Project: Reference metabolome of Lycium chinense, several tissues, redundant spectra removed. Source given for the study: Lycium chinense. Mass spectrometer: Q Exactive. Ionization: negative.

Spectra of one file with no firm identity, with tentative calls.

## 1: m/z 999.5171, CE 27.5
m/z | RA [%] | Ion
71.0138 | 14 | C3H3O2-
73.0296 | 3 | C3H5O2-
85.0295 | 7 | C4H5O2-
89.0244 | 5 | C3H5O3-
101.0244 | 10 | C4H5O3-
113.0245 | 5 | C5H5O3-
179.1078 | 5 | C11H15O2-
197.1183 | 43 | C11H17O3-
241.1071 | 3 | 
999.5171 | 100 | C50H79O20- (precursor)
Result: Ion formula probably C50H79O20-.

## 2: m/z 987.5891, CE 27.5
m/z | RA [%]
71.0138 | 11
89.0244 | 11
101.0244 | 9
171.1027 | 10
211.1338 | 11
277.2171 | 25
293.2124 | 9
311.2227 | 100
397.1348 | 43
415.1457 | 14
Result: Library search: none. Formula: undetermined. Fragments with one fitting formula: 101.0244 C4H5O3-, 89.0244 C3H5O3-, 71.0138 C3H3O2-.

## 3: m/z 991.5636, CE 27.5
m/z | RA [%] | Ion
71.0138 | 32 | C3H3O2-
85.0296 | 14 | C4H5O2-
89.0245 | 13 | C3H5O3-
101.0244 | 17 | C4H5O3-
113.0244 | 26 | C5H5O3-
277.2172 | 100 | C18H29O2-
609.3275 | 30 | 
627.3380 | 68 | 
645.3481 | 18 | 
669.3502 | 10 | C34H53O13-
Result: Ion formula probably C53H83O17-.

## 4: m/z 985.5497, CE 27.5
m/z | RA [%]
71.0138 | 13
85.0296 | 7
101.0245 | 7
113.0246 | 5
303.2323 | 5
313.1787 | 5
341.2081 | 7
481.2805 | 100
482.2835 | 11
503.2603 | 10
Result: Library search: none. Formula: undetermined. Fragments with one fitting formula: 101.0245 C4H5O3-, 85.0296 C4H5O2-, 71.0138 C3H3O2-.

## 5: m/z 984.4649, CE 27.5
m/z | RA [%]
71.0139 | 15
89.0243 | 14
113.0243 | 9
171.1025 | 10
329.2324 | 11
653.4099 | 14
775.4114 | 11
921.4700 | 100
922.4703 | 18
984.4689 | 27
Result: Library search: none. Formula: undetermined. Fragments with one fitting formula: 113.0243 C5H5O3-, 89.0243 C3H5O3-, 71.0139 C3H3O2-.

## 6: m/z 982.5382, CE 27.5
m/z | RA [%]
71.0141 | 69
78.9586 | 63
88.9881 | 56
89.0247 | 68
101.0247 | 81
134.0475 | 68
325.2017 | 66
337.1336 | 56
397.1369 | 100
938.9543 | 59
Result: Ion formula probably C50H80NO18-.

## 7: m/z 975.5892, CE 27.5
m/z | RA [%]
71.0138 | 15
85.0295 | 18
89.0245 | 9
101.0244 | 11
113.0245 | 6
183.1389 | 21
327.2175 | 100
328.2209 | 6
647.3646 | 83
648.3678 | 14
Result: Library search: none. Formula: undetermined. Fragments with one fitting formula: 113.0245 C5H5O3-, 101.0244 C4H5O3-, 89.0245 C3H5O3-, 85.0295 C4H5O2-, 71.0138 C3H3O2-.

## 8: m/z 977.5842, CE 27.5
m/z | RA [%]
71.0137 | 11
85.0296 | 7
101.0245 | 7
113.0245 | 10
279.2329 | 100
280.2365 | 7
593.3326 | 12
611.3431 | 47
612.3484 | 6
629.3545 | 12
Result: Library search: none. Formula: undetermined. Fragments with one fitting formula: 113.0245 C5H5O3-, 101.0245 C4H5O3-, 85.0296 C4H5O2-, 71.0137 C3H3O2-.
